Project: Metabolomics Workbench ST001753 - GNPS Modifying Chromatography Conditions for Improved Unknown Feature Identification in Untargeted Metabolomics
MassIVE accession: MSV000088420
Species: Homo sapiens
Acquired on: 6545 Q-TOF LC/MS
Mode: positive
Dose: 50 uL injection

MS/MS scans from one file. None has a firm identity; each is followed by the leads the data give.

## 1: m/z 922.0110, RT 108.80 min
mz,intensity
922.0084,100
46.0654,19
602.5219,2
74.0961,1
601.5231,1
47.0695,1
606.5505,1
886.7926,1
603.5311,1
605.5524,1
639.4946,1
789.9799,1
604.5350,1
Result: By mass alone: 74.0961 C4H12N+, 46.0654 C2H8N+. Formula: undetermined. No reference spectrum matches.

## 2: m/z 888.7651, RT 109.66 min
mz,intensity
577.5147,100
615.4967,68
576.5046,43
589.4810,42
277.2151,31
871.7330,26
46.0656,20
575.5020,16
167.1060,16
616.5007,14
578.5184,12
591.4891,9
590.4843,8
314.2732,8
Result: Ion formula C55H102NO7+; adduct and structure open.

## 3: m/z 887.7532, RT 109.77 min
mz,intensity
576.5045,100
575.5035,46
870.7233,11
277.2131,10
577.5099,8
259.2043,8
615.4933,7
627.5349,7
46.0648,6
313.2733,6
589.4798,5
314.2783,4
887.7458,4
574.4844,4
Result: Precursor loses NH3 to 870.7233. By mass alone: 46.0648 C2H8N+. Formula: undetermined. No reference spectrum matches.

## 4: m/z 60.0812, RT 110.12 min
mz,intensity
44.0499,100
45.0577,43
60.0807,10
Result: Tentative composition C3H10N+. May be an in-source fragment.

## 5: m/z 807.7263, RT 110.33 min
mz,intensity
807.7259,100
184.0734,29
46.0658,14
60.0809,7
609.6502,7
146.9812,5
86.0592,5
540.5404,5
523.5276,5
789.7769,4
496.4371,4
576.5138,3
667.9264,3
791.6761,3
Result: By mass alone: 60.0809 C3H10N+. Formula: undetermined. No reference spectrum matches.

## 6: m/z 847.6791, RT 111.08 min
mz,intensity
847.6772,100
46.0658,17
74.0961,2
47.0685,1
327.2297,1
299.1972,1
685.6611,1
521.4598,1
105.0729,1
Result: By mass alone: 74.0961 C4H12N+, 46.0658 C2H8N+. Formula: undetermined. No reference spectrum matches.

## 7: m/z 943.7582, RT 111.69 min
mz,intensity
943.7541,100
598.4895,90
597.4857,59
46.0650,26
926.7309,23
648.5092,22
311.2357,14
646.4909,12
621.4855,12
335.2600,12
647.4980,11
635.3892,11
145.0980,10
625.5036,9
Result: Precursor loses NH3 to 926.7309. By mass alone: 46.0650 C2H8N+. Formula: undetermined. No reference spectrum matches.

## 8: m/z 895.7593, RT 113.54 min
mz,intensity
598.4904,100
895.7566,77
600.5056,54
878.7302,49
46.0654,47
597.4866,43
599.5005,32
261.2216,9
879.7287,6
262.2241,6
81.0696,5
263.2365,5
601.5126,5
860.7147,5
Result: Precursor loses NH3 to 878.7302. By mass alone: 81.0696 C6H9+, 46.0654 C2H8N+. Formula: undetermined. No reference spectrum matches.
